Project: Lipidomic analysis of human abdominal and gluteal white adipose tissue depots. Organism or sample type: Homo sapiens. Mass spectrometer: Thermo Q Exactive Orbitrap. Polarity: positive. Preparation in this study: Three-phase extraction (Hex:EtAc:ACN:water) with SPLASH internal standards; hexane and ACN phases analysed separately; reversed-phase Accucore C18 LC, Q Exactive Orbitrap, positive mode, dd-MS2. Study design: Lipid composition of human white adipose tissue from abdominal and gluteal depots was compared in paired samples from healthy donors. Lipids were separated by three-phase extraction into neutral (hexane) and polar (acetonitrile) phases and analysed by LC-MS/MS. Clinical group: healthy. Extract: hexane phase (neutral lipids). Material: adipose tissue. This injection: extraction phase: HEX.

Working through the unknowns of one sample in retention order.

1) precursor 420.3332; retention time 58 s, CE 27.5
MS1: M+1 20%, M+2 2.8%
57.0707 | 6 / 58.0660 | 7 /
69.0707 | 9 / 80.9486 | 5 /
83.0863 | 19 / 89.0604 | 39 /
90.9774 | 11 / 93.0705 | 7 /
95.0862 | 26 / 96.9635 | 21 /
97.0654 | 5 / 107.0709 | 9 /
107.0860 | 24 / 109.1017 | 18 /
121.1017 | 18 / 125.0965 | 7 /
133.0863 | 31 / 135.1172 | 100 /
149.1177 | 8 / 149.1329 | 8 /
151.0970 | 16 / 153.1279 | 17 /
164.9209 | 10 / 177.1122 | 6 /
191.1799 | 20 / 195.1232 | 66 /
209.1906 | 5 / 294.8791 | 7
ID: Likely formula C22H42O6 ([M+NH4]+, ion C22H46NO6+). This scan alone may not settle the call.
Peaks:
  209.1906 C14H25O+
  195.1232 C8H19O5+
  191.1799 C14H23+
  153.1279 C10H17O+
  151.0970 C6H15O4+
  125.0965 C8H13O+
  109.1017 C8H13+
  107.0860 C8H11+
  107.0709 C4H11O3+
  97.0654 C6H9O+
  95.0862 C7H11+
  93.0705 C7H9+
  83.0863 C6H11+
  69.0707 C5H9+
  57.0707 C4H9+

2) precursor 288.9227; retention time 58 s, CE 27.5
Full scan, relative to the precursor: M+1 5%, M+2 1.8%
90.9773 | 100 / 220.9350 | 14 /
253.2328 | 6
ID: Reads as inorganic or metal-containing ion.

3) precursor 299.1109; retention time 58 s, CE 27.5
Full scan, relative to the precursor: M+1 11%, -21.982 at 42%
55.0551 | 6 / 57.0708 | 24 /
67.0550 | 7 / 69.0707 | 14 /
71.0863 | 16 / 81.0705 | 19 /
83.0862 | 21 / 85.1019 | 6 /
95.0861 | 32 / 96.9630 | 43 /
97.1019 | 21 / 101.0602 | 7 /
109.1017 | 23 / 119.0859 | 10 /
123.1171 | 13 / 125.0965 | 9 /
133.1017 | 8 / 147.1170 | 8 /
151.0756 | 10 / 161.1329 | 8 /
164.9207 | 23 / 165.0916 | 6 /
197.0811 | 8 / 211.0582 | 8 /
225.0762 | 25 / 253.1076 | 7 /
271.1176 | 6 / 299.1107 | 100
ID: Composition C12H20NaO7+; not identified further. This scan alone may not settle the call.
Peaks:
  299.1107 precursor
  271.1176 C11H20NaO6+ loss of CO
  225.0762 C11H13O5+ loss of CH7NaO2
  211.0582 C8H12NaO5+ loss of C4H8O2
  197.0811 C10H13O4+
  165.0916 C10H13O2+
  151.0756 C9H11O2+
  147.1170 C11H15+
  133.1017 C10H13+
  125.0965 C8H13O+
  119.0859 C9H11+
  109.1017 C8H13+
  101.0602 C5H9O2+
  97.1019 C7H13+
  95.0861 C7H11+
  85.1019 C6H13+
  83.0862 C6H11+
  81.0705 C6H9+
  71.0863 C5H11+
  69.0707 C5H9+
  67.0550 C5H7+
  57.0708 C4H9+
  55.0551 C4H7+

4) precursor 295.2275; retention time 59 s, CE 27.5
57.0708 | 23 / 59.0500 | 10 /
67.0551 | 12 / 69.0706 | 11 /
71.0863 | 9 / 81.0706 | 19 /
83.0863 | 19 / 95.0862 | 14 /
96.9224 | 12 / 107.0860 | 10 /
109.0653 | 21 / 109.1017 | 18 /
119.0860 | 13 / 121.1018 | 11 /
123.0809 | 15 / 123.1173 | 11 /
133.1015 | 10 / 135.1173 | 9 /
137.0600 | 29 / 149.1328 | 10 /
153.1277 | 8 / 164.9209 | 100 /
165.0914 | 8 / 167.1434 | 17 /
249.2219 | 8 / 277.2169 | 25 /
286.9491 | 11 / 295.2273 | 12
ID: Likely formula C18H30O3 ([M+H]+, ion C18H31O3+). The spectrum may be mixed.
Peaks:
  295.2273 precursor
  277.2169 C18H29O2+ loss of H2O
  249.2219 C17H29O+ loss of CH2O2
  167.1434 C11H19O+
  165.0914 C10H13O2+
  153.1277 C10H17O+
  137.0600 C8H9O2+
  133.1015 C10H13+
  123.0809 C8H11O+
  119.0860 C9H11+
  109.1017 C8H13+
  109.0653 C7H9O+
  107.0860 C8H11+
  95.0862 C7H11+
  83.0863 C6H11+
  81.0706 C6H9+
  71.0863 C5H11+
  69.0706 C5H9+
  67.0551 C5H7+
  59.0500 C3H7O+
  57.0708 C4H9+

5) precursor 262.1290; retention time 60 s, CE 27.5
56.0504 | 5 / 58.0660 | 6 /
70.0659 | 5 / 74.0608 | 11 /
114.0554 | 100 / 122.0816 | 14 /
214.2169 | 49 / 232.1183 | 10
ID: Tentative composition C11H20NO6+. The spectrum may be mixed.
Peaks:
  232.1183 C10H18NO5+ loss of CH2O
  122.0816 C4H12NO3+
  114.0554 C5H8NO2+
  74.0608 C3H8NO+
  70.0659 C4H8N+
  58.0660 C3H8N+
  56.0504 C3H6N+

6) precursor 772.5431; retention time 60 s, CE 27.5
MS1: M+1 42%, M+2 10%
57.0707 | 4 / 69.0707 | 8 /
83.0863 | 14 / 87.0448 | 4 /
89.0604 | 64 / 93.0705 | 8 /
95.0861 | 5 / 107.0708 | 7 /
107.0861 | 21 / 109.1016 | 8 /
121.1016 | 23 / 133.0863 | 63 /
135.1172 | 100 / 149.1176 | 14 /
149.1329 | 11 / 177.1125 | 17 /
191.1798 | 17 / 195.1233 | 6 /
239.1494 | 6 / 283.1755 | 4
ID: Tentative composition C38H78NO14+. The call may need more than this one scan.
Peaks:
  239.1494 C10H23O6+
  195.1233 C8H19O5+
  191.1798 C14H23+
  177.1125 C8H17O4+
  133.0863 C6H13O3+
  109.1016 C8H13+
  107.0861 C8H11+
  107.0708 C4H11O3+
  95.0861 C7H11+
  93.0705 C7H9+
  89.0604 C4H9O2+
  87.0448 C4H7O2+
  83.0863 C6H11+
  69.0707 C5H9+
  57.0707 C4H9+

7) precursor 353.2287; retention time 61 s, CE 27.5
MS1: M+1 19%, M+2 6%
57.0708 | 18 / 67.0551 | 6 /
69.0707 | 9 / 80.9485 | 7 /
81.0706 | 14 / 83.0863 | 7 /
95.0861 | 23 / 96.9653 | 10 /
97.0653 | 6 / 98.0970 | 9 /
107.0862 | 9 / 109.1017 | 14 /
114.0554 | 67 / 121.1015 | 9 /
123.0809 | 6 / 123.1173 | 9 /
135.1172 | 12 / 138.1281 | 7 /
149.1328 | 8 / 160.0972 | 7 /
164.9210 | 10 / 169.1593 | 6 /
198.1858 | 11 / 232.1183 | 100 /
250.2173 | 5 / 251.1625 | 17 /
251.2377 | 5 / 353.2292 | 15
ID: Tentative composition C15H33N2O7+. Another ion of the same compound would help confirm this.
Peaks:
  353.2292 precursor
  198.1858 C12H24NO+
  169.1593 C11H21O+
  160.0972 C7H14NO3+
  138.1281 C9H16N+
  123.0809 C8H11O+
  114.0554 C5H8NO2+
  109.1017 C8H13+
  107.0862 C8H11+
  98.0970 C6H12N+
  97.0653 C6H9O+
  95.0861 C7H11+
  83.0863 C6H11+
  81.0706 C6H9+
  69.0707 C5H9+
  67.0551 C5H7+
  57.0708 C4H9+

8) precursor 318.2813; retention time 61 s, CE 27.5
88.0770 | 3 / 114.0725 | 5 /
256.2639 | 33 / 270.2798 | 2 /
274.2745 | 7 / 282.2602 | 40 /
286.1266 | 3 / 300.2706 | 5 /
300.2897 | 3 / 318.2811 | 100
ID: Mass differences fit 2 H2O to 282.2602. Ranked ion formulas (unconfirmed): C18H37FNO2+ 0.15. The spectrum may be mixed.

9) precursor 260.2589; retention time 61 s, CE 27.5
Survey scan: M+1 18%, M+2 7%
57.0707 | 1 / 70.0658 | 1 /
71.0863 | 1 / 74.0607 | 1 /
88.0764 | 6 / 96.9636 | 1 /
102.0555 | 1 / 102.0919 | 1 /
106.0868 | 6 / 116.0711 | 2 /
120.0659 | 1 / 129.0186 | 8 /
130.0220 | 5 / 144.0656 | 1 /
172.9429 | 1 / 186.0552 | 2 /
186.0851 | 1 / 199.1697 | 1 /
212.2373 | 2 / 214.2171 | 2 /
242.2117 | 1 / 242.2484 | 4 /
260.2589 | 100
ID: Composition C15H34NO2+; not identified further.

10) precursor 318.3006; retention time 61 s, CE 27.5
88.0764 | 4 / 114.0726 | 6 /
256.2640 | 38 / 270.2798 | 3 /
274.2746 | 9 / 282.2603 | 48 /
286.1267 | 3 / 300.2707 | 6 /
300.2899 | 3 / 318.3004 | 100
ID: Composition C18H40NO3+; not identified further. The spectrum may be mixed.

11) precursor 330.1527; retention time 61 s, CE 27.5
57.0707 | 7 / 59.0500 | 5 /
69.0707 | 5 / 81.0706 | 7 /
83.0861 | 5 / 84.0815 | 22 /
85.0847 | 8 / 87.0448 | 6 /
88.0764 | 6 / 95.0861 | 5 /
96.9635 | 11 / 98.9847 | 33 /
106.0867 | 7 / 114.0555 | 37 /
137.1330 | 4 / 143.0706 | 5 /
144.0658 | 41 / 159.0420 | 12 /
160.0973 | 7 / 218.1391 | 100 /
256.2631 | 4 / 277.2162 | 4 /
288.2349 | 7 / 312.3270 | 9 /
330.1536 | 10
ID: Tentative composition C13H25NNaO7+. The call may need more than this one scan. The spectrum may be mixed.
Peaks:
  330.1536 precursor
  218.1391 C10H20NO4+
  160.0973 C7H14NO3+
  144.0658 C6H10NO3+
  143.0706 C7H11O3+
  114.0555 C5H8NO2+
  106.0867 C4H12NO2+
  95.0861 C7H11+
  88.0764 C4H10NO+
  87.0448 C4H7O2+
  84.0815 C5H10N+
  83.0861 C6H11+
  81.0706 C6H9+
  69.0707 C5H9+
  59.0500 C3H7O+
  57.0707 C4H9+

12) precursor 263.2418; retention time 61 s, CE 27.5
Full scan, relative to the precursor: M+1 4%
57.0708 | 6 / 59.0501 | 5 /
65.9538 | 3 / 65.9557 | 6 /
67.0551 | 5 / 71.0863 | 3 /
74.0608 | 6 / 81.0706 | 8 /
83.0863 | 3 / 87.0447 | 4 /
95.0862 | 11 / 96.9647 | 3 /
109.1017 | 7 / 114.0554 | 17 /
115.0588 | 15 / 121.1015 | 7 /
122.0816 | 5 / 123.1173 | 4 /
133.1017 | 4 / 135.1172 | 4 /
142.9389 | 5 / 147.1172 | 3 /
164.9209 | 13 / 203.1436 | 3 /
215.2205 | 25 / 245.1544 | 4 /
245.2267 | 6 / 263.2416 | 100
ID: Tentative composition C14H32NO3+. The selected precursor is its M+1 isotope peak.

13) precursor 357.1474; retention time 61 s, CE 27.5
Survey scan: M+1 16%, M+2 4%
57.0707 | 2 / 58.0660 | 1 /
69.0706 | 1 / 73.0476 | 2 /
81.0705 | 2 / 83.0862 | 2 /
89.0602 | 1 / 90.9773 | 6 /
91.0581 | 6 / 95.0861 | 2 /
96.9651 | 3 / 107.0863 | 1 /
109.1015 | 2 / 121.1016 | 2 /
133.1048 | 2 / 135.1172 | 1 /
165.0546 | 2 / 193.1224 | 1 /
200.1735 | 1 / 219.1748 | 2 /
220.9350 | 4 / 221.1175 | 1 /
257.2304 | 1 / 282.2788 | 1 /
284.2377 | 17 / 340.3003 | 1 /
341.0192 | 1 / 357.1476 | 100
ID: Low-mass fragments fit 109.1015 C8H13+, 107.0863 C8H11+, 95.0861 C7H11+, 89.0602 C4H9O2+, 83.0862 C6H11+, 81.0705 C6H9+, 69.0706 C5H9+, 58.0660 C3H8N+, 57.0707 C4H9+.

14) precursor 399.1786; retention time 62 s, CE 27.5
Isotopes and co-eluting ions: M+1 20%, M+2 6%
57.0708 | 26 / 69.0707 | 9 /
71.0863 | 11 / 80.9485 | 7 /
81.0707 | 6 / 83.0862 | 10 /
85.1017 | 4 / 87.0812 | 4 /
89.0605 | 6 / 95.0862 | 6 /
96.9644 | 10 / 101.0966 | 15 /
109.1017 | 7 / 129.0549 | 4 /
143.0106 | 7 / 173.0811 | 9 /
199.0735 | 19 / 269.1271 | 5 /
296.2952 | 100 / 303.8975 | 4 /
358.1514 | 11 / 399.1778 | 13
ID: Composition C18H32KO7+; not identified further. Another ion of the same compound would help confirm this. Some main peaks are unassigned, so the spectrum may be mixed.

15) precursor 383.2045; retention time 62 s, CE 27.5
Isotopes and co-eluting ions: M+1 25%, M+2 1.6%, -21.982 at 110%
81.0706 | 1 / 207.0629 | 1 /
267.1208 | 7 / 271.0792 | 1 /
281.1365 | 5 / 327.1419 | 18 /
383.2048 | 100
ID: [M+Na]+ of C18H32O7, probably Tributyl citrate, CCCCOC(=O)CC(O)(CC(=O)OCCCC)C(=O)OCCCC. Class: Carboxylic acids and derivatives.
Possible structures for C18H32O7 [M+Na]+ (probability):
  Tributyl citrate, CCCCOC(=O)CC(O)(CC(=O)OCCCC)C(=O)OCCCC, p=89%
  tris(2-methylpropyl) 2-hydroxypropane-1,2,3-tricarboxylate, CC(C)COC(=O)CC(O)(CC(=O)OCC(C)C)C(=O)OCC(C)C, p=6%
  other, p=5%
Peaks:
  383.2048 precursor
  327.1419 C14H24NaO7+ loss of C4H8
  281.1365 C13H22NaO5+
  267.1208 C12H20NaO5+
  207.0629 C9H12NaO4+
  81.0706 C6H9+
